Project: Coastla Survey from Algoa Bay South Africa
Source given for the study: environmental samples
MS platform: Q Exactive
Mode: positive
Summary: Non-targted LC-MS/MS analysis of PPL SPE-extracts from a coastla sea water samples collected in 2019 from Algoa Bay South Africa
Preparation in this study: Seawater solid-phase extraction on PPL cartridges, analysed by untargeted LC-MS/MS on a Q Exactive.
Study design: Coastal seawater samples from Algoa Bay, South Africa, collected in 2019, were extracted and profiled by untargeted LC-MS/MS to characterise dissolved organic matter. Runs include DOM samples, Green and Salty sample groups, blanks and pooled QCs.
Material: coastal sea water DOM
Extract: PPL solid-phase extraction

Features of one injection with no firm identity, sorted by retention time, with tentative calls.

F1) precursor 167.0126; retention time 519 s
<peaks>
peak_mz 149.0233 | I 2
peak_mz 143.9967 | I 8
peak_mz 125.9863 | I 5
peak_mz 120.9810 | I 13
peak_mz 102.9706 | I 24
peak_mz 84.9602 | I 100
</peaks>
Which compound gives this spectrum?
Reads as inorganic or metal-containing ion.

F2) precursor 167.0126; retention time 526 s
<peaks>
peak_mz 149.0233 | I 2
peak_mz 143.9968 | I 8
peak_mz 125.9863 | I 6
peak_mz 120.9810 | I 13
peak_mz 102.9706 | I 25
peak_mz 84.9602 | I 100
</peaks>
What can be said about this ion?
Reads as inorganic or metal-containing ion.

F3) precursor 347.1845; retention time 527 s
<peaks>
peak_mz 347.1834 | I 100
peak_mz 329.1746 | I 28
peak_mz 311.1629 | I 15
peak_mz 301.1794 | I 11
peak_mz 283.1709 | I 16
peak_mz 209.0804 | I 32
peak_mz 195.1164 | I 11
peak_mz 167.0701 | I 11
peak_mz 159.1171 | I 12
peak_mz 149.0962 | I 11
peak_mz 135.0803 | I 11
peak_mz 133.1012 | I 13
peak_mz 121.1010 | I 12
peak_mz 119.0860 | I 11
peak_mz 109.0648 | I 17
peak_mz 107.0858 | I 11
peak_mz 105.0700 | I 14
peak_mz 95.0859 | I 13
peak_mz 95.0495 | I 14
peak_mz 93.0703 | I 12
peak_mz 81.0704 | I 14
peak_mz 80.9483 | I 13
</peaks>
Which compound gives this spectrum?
Losses from the precursor: H2O to 329.1746, CH2O2 to 301.1794. Small ions: 159.1171 C12H15+, 149.0962 C10H13O+, 135.0803 C9H11O+, 133.1012 C10H13+, 121.1010 C9H13+, 119.0860 C9H11+, 109.0648 C7H9O+, 107.0858 C8H11+, 105.0700 C8H9+, 95.0859 C7H11+, 95.0495 C6H7O+, 93.0703 C7H9+, 81.0704 C6H9+. Formula: undetermined. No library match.

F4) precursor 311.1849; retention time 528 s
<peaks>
peak_mz 311.1854 | I 20 | assignment C17H27O5+ (precursor)
peak_mz 293.1752 | I 43 | assignment C17H25O4+ (loss of H2O)
peak_mz 275.1641 | I 97 | assignment C17H23O3+ (loss of 2 H2O)
peak_mz 265.1802 | I 13 | assignment C16H25O3+ (loss of CH2O2)
peak_mz 255.1226 | I 23 | assignment C13H19O5+ (loss of C4H8)
peak_mz 247.1692 | I 26 | assignment C16H23O2+ (loss of CH2O2 + H2O)
peak_mz 237.1118 | I 100 | assignment C13H17O4+ (loss of C4H10O)
peak_mz 233.1539 | I 11 | assignment C15H21O2+ (loss of C2H6O3)
peak_mz 219.1014 | I 25
peak_mz 209.1170 | I 98 | assignment C12H17O3+ (loss of C5H10O2)
peak_mz 201.0911 | I 17
peak_mz 195.1379 | I 55 | assignment C12H19O2+ (loss of C5H8O3)
peak_mz 191.1065 | I 23 | assignment C12H15O2+ (loss of C5H12O3)
peak_mz 173.0962 | I 15
peak_mz 153.0545 | I 14 | assignment C8H9O3+ (loss of C9H18O2)
peak_mz 149.1326 | I 12 | assignment C11H17+ (loss of C6H10O5)
peak_mz 149.0958 | I 11 | assignment C10H13O+ (loss of C7H14O4)
peak_mz 139.0757 | I 10 | assignment C8H11O2+ (loss of C9H16O3)
peak_mz 121.1015 | I 10 | assignment C9H13+ (loss of C8H14O5)
peak_mz 109.1015 | I 17 | assignment C8H13+
peak_mz 109.0651 | I 10 | assignment C7H9O+
peak_mz 95.0860 | I 14 | assignment C7H11+
</peaks>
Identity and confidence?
Likely formula C17H26O5 ([M+H]+, ion C17H27O5+).

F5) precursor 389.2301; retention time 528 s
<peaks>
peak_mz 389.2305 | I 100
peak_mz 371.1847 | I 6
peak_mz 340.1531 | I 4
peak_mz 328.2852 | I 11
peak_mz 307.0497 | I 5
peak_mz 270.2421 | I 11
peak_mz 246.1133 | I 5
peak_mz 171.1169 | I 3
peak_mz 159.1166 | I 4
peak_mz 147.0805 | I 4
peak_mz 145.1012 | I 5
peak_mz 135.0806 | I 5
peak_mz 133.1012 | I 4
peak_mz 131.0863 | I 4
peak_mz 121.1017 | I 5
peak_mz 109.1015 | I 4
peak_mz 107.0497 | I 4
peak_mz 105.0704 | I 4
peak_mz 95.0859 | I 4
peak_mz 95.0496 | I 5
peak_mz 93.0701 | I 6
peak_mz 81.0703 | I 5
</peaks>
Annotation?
Small ions: 171.1169 C13H15+, 145.1012 C11H13+, 135.0806 C9H11O+, 133.1012 C10H13+, 131.0863 C10H11+, 121.1017 C9H13+, 109.1015 C8H13+, 107.0497 C7H7O+, 105.0704 C8H9+, 95.0859 C7H11+, 95.0496 C6H7O+, 93.0701 C7H9+, 81.0703 C6H9+. Formula: undetermined. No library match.

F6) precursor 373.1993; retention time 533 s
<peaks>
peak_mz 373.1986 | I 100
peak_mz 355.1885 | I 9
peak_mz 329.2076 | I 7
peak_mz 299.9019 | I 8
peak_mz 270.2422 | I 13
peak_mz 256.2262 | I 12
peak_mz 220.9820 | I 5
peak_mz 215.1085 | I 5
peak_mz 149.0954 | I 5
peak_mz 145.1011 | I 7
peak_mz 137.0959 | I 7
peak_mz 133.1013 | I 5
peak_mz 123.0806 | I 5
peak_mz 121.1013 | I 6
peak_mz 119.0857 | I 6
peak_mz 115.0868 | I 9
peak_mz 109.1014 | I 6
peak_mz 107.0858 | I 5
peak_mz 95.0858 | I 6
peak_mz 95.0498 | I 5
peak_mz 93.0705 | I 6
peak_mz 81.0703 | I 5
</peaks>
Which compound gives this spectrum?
Small ions: 145.1011 C11H13+, 137.0959 C9H13O+, 133.1013 C10H13+, 123.0806 C8H11O+, 121.1013 C9H13+, 119.0857 C9H11+, 115.0868 C5H11N2O+, 109.1014 C8H13+, 107.0858 C8H11+, 95.0858 C7H11+, 95.0498 C6H7O+, 93.0705 C7H9+, 81.0703 C6H9+. Formula: undetermined. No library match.

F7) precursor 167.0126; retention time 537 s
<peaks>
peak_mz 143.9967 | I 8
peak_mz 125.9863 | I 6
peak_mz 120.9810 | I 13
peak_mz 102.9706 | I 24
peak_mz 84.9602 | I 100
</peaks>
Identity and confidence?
Reads as inorganic or metal-containing ion.

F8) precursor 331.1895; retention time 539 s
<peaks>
peak_mz 331.1896 | I 100 | assignment C20H27O4+ (precursor)
peak_mz 313.1796 | I 26 | assignment C20H25O3+ (loss of H2O)
peak_mz 295.2262 | I 30
peak_mz 277.2168 | I 14
peak_mz 271.2459 | I 21
peak_mz 271.1690 | I 13 | assignment C18H23O2+ (loss of C2H4O2)
peak_mz 147.1172 | I 11 | assignment C11H15+ (loss of C9H12O4)
peak_mz 145.1013 | I 14 | assignment C11H13+ (loss of C9H14O4)
peak_mz 133.1012 | I 18 | assignment C10H13+ (loss of C10H14O4)
peak_mz 131.0858 | I 12 | assignment C10H11+
peak_mz 121.1016 | I 21 | assignment C9H13+
peak_mz 119.0854 | I 15 | assignment C9H11+
peak_mz 116.0708 | I 14
peak_mz 113.0965 | I 16 | assignment C7H13O+
peak_mz 109.1015 | I 13 | assignment C8H13+
peak_mz 107.0859 | I 18 | assignment C8H11+
peak_mz 105.0705 | I 13 | assignment C8H9+
peak_mz 95.0860 | I 26 | assignment C7H11+
peak_mz 93.0704 | I 20 | assignment C7H9+
peak_mz 91.0546 | I 16 | assignment C7H7+
peak_mz 81.0706 | I 19 | assignment C6H9+
peak_mz 79.0549 | I 15 | assignment C6H7+
</peaks>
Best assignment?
The ion is C20H27O4+.

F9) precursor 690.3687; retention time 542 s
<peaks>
peak_mz 257.1895 | I 50
peak_mz 239.1791 | I 53 | assignment C18H23+
peak_mz 229.1947 | I 34 | assignment C17H25+
peak_mz 215.1791 | I 100 | assignment C16H23+
peak_mz 213.1635 | I 25 | assignment C16H21+
peak_mz 173.1323 | I 42 | assignment C13H17+
peak_mz 159.1166 | I 39 | assignment C12H15+
peak_mz 147.1166 | I 23 | assignment C11H15+
peak_mz 145.1010 | I 45 | assignment C11H13+
peak_mz 145.0494 | I 24 | assignment C6H9O4+
peak_mz 133.1011 | I 42 | assignment C10H13+
peak_mz 131.0855 | I 44 | assignment C10H11+
peak_mz 121.1012 | I 27 | assignment C9H13+
peak_mz 119.0856 | I 39 | assignment C9H11+
peak_mz 117.0700 | I 23 | assignment C9H9+
peak_mz 105.0701 | I 35 | assignment C8H9+
peak_mz 95.0859 | I 25 | assignment C7H11+
peak_mz 93.0703 | I 29 | assignment C7H9+
peak_mz 91.0546 | I 27 | assignment C7H7+
peak_mz 91.0394 | I 27 | assignment C3H7O3+
peak_mz 85.0289 | I 35 | assignment C4H5O2+
peak_mz 81.0704 | I 25 | assignment C6H9+
</peaks>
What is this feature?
Best ion formula, uncertain: C33H56NO14+.

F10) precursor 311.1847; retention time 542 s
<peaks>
peak_mz 311.1859 | I 5 | assignment C17H27O5+ (precursor)
peak_mz 293.1746 | I 6 | assignment C17H25O4+ (loss of H2O)
peak_mz 255.1223 | I 13 | assignment C13H19O5+ (loss of C4H8)
peak_mz 237.1118 | I 76 | assignment C13H17O4+ (loss of C4H10O)
peak_mz 209.1170 | I 100 | assignment C12H17O3+ (loss of C5H10O2)
peak_mz 191.1064 | I 5 | assignment C12H15O2+ (loss of C5H12O3)
peak_mz 181.1221 | I 3
peak_mz 181.0493 | I 5 | assignment C9H9O4+ (loss of C8H18O)
peak_mz 153.0544 | I 9 | assignment C8H9O3+ (loss of C9H18O2)
peak_mz 111.0442 | I 4 | assignment C6H7O2+
</peaks>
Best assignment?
Best ion formula, uncertain: C17H27O5+.

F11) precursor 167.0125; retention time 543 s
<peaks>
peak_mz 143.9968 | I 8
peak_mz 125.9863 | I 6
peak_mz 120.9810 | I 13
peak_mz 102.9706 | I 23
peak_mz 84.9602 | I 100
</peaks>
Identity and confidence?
Reads as inorganic or metal-containing ion.

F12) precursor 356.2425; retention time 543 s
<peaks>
peak_mz 321.1695 | I 6
peak_mz 315.1560 | I 3
peak_mz 311.1851 | I 45 | assignment C17H27O5+ (loss of C2H7N)
peak_mz 307.1540 | I 8
peak_mz 293.1747 | I 23 | assignment C17H25O4+ (loss of C2H9NO)
peak_mz 275.1223 | I 15
peak_mz 263.1650 | I 3
peak_mz 255.1225 | I 32 | assignment C13H19O5+ (loss of C6H15N)
peak_mz 251.1637 | I 4
peak_mz 237.1120 | I 100
peak_mz 233.1542 | I 6
peak_mz 209.1171 | I 71 | assignment C12H17O3+ (loss of C7H17NO2)
peak_mz 191.1069 | I 4
peak_mz 181.0496 | I 3
peak_mz 163.0755 | I 4 | assignment C10H11O2+ (loss of C9H23NO3)
peak_mz 158.9971 | I 3
peak_mz 156.0359 | I 4
peak_mz 153.0549 | I 5 | assignment C8H9O3+
peak_mz 149.0124 | I 3
peak_mz 117.0550 | I 3
peak_mz 95.0859 | I 3
peak_mz 81.0704 | I 3
</peaks>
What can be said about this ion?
Likely formula C19H30O5 ([M+NH4]+, ion C19H34NO5+).

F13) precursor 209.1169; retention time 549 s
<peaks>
peak_mz 209.1170 | I 100 | assignment C12H17O3+ (precursor)
peak_mz 191.1063 | I 23 | assignment C12H15O2+ (loss of H2O)
peak_mz 181.1221 | I 30 | assignment C11H17O2+ (loss of CO)
peak_mz 163.1116 | I 14 | assignment C11H15O+ (loss of CH2O2)
peak_mz 153.0546 | I 27 | assignment C8H9O3+ (loss of C4H8)
peak_mz 149.0959 | I 10 | assignment C10H13O+ (loss of C2H4O2)
peak_mz 145.1013 | I 7 | assignment C11H13+ (loss of CH2O2 + H2O)
peak_mz 145.0007 | I 9
peak_mz 143.9967 | I 14
peak_mz 135.0441 | I 7 | assignment C8H7O2+ (loss of C4H10O)
peak_mz 125.9864 | I 7
peak_mz 125.0599 | I 18 | assignment C7H9O2+ (loss of C5H8O)
peak_mz 121.1014 | I 9 | assignment C9H13+ (loss of C3H4O3)
peak_mz 111.0443 | I 28 | assignment C6H7O2+ (loss of C6H10O)
peak_mz 109.0287 | I 9 | assignment C6H5O2+ (loss of C6H12O)
peak_mz 107.0858 | I 7 | assignment C8H11+ (loss of C4H6O3)
peak_mz 102.9706 | I 12
peak_mz 97.0651 | I 9 | assignment C6H9O+ (loss of C6H8O2)
peak_mz 93.0704 | I 7 | assignment C7H9+ (loss of C5H8O3)
peak_mz 85.9635 | I 7
peak_mz 84.9602 | I 53
peak_mz 83.0497 | I 15 | assignment C5H7O+ (loss of C7H10O2)
</peaks>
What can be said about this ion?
The ion is C12H17O3+.

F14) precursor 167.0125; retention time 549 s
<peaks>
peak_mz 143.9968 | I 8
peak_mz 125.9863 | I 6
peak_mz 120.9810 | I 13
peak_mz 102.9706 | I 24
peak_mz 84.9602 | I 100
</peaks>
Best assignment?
Reads as inorganic or metal-containing ion.

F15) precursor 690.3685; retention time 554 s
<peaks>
peak_mz 257.1895 | I 62
peak_mz 239.1791 | I 61 | assignment C18H23+
peak_mz 229.1947 | I 46 | assignment C17H25+
peak_mz 215.1791 | I 100 | assignment C16H23+
peak_mz 213.1635 | I 29 | assignment C16H21+
peak_mz 183.1166 | I 25 | assignment C14H15+
peak_mz 175.1479 | I 25 | assignment C13H19+
peak_mz 173.1323 | I 49 | assignment C13H17+
peak_mz 169.1009 | I 25 | assignment C13H13+
peak_mz 159.1166 | I 40 | assignment C12H15+
peak_mz 145.1010 | I 45 | assignment C11H13+
peak_mz 145.0494 | I 27 | assignment C6H9O4+
peak_mz 133.1011 | I 40 | assignment C10H13+
peak_mz 131.0855 | I 44 | assignment C10H11+
peak_mz 121.1012 | I 27 | assignment C9H13+
peak_mz 119.0856 | I 38 | assignment C9H11+
peak_mz 105.0701 | I 36 | assignment C8H9+
peak_mz 95.0859 | I 26 | assignment C7H11+
peak_mz 93.0703 | I 28 | assignment C7H9+
peak_mz 91.0546 | I 27 | assignment C7H7+
peak_mz 91.0394 | I 32 | assignment C3H7O3+
peak_mz 85.0289 | I 42 | assignment C4H5O2+
</peaks>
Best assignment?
Best ion formula, uncertain: C33H56NO14+.

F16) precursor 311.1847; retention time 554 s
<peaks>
peak_mz 311.1850 | I 5 | assignment C17H27O5+ (precursor)
peak_mz 293.1744 | I 6
peak_mz 255.1224 | I 14 | assignment C13H19O5+ (loss of C4H8)
peak_mz 237.1119 | I 80 | assignment C13H17O4+ (loss of C4H10O)
peak_mz 209.1170 | I 100 | assignment C12H17O3+ (loss of C5H10O2)
peak_mz 191.1065 | I 4 | assignment C12H15O2+ (loss of C5H12O3)
peak_mz 181.1221 | I 3
peak_mz 181.0493 | I 4 | assignment C9H9O4+ (loss of C8H18O)
peak_mz 153.0545 | I 9 | assignment C8H9O3+ (loss of C9H18O2)
peak_mz 111.0443 | I 4 | assignment C6H7O2+
</peaks>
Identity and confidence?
Likely formula C17H26O5 ([M+H]+, ion C17H27O5+).

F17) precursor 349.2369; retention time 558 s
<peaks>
peak_mz 349.2362 | I 27 | assignment C21H33O4+ (precursor)
peak_mz 257.1898 | I 68 | assignment C18H25O+ (loss of C3H8O3)
peak_mz 239.1794 | I 44 | assignment C18H23+ (loss of C3H10O4)
peak_mz 229.1948 | I 41 | assignment C17H25+ (loss of C4H8O4)
peak_mz 223.0940 | I 100
peak_mz 215.1793 | I 81 | assignment C16H23+ (loss of C5H10O4)
peak_mz 213.1638 | I 20 | assignment C16H21+ (loss of C5H12O4)
peak_mz 183.1167 | I 18 | assignment C14H15+ (loss of C7H18O4)
peak_mz 173.1325 | I 38 | assignment C13H17+ (loss of C8H16O4)
peak_mz 161.1325 | I 17 | assignment C12H17+ (loss of C9H16O4)
peak_mz 159.1168 | I 30 | assignment C12H15+ (loss of C9H18O4)
peak_mz 145.1012 | I 31 | assignment C11H13+
peak_mz 133.1012 | I 28 | assignment C10H13+
peak_mz 131.0856 | I 27 | assignment C10H11+
peak_mz 121.1014 | I 19 | assignment C9H13+
peak_mz 119.0857 | I 28 | assignment C9H11+
peak_mz 107.0858 | I 20 | assignment C8H11+
peak_mz 105.0702 | I 21 | assignment C8H9+
peak_mz 95.0860 | I 22 | assignment C7H11+
peak_mz 93.0703 | I 20 | assignment C7H9+
peak_mz 91.0548 | I 24 | assignment C7H7+
peak_mz 81.0704 | I 19 | assignment C6H9+
</peaks>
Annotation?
The ion is C21H33O4+.

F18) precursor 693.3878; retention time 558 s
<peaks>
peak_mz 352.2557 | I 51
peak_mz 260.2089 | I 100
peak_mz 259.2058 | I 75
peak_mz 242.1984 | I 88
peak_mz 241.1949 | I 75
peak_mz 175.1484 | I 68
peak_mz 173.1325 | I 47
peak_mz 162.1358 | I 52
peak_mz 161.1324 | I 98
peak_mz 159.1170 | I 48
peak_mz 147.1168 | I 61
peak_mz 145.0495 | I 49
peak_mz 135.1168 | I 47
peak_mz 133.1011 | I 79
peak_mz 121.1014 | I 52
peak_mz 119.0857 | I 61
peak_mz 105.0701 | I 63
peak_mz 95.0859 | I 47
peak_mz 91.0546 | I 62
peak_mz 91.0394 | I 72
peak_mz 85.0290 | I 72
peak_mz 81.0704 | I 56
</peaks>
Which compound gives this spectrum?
Small ions: 173.1325 C13H17+, 161.1324 C12H17+, 159.1170 C12H15+, 147.1168 C11H15+, 135.1168 C10H15+, 133.1011 C10H13+, 121.1014 C9H13+, 119.0857 C9H11+, 105.0701 C8H9+, 95.0859 C7H11+, 91.0546 C7H7+, 91.0394 C3H7O3+, 85.0290 C4H5O2+, 81.0704 C6H9+. Often a marker: 91.0546 (benzyl or tropylium); isomers are possible. Formula: undetermined. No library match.

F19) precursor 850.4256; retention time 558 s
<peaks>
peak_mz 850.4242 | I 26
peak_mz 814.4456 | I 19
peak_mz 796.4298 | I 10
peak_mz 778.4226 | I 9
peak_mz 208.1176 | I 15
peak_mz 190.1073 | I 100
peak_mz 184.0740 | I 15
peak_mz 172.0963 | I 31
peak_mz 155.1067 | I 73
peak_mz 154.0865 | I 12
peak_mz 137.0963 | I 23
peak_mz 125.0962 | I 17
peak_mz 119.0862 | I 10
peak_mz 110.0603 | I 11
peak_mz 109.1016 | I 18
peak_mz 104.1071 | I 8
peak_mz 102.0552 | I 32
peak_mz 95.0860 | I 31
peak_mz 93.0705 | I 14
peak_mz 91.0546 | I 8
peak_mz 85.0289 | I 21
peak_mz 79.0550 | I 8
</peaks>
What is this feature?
Small ions: 155.1067 C9H15O2+, 154.0865 C8H12NO2+, 137.0963 C9H13O+, 125.0962 C8H13O+, 119.0862 C9H11+, 110.0603 C6H8NO+, 109.1016 C8H13+, 104.1071 C5H14NO+, 102.0552 C4H8NO2+, 95.0860 C7H11+, 93.0705 C7H9+, 91.0546 C7H7+, 85.0289 C4H5O2+. Formula: undetermined. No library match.

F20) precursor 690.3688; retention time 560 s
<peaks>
peak_mz 257.1896 | I 66 | assignment C18H25O+
peak_mz 239.1792 | I 63 | assignment C18H23+
peak_mz 229.1948 | I 47 | assignment C17H25+
peak_mz 215.1792 | I 100 | assignment C16H23+
peak_mz 213.1636 | I 31 | assignment C16H21+
peak_mz 183.1167 | I 25 | assignment C14H15+
peak_mz 173.1323 | I 48 | assignment C13H17+
peak_mz 169.1011 | I 25 | assignment C13H13+
peak_mz 159.1167 | I 39 | assignment C12H15+
peak_mz 145.1011 | I 43 | assignment C11H13+
peak_mz 145.0495 | I 30 | assignment C6H9O4+
peak_mz 133.1011 | I 40 | assignment C10H13+
peak_mz 131.0855 | I 46 | assignment C10H11+
peak_mz 121.1013 | I 29 | assignment C9H13+
peak_mz 119.0856 | I 38 | assignment C9H11+
peak_mz 117.0700 | I 25 | assignment C9H9+
peak_mz 105.0702 | I 34 | assignment C8H9+
peak_mz 93.0703 | I 28 | assignment C7H9+
peak_mz 91.0546 | I 27 | assignment C7H7+
peak_mz 91.0394 | I 30 | assignment C3H7O3+
peak_mz 85.0289 | I 41 | assignment C4H5O2+
peak_mz 81.0704 | I 26 | assignment C6H9+
</peaks>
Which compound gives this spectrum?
Best ion formula, uncertain: C33H56NO14+.

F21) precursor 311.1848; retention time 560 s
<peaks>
peak_mz 311.1852 | I 5 | assignment C17H27O5+ (precursor)
peak_mz 293.1744 | I 6
peak_mz 266.1828 | I 2
peak_mz 255.1223 | I 14
peak_mz 237.1118 | I 76 | assignment C13H17O4+ (loss of C4H10O)
peak_mz 209.1169 | I 100 | assignment C12H17O3+ (loss of C5H10O2)
peak_mz 191.1064 | I 5 | assignment C12H15O2+ (loss of C5H12O3)
peak_mz 181.1220 | I 3
peak_mz 181.0493 | I 4 | assignment C9H9O4+ (loss of C8H18O)
peak_mz 153.0544 | I 9 | assignment C8H9O3+ (loss of C9H18O2)
peak_mz 111.0442 | I 5 | assignment C6H7O2+
</peaks>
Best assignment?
Likely formula C17H26O5 ([M+H]+, ion C17H27O5+).

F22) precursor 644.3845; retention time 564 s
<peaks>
peak_mz 303.2527 | I 18 | assignment C17H35O4+
peak_mz 285.2423 | I 100 | assignment C17H33O3+
peak_mz 230.2478 | I 7 | assignment C14H32NO+
peak_mz 229.2164 | I 5 | assignment C14H29O2+
peak_mz 211.2056 | I 17 | assignment C14H27O+
peak_mz 163.0597 | I 4 | assignment C6H11O5+
peak_mz 145.0496 | I 5 | assignment C6H9O4+
peak_mz 137.1326 | I 3
peak_mz 127.0392 | I 5 | assignment C6H7O3+
peak_mz 123.1170 | I 5 | assignment C9H15+
peak_mz 111.1172 | I 4 | assignment C8H15+
peak_mz 109.1015 | I 7 | assignment C8H13+
peak_mz 97.1016 | I 5 | assignment C7H13+
peak_mz 97.0288 | I 5 | assignment C5H5O2+
peak_mz 95.0860 | I 12 | assignment C7H11+
peak_mz 91.0395 | I 6 | assignment C3H7O3+
peak_mz 85.1016 | I 5 | assignment C6H13+
peak_mz 85.0290 | I 8 | assignment C4H5O2+
peak_mz 83.0861 | I 3
peak_mz 81.0705 | I 8 | assignment C6H9+
</peaks>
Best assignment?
Best ion formula, uncertain: C29H58NO14+.
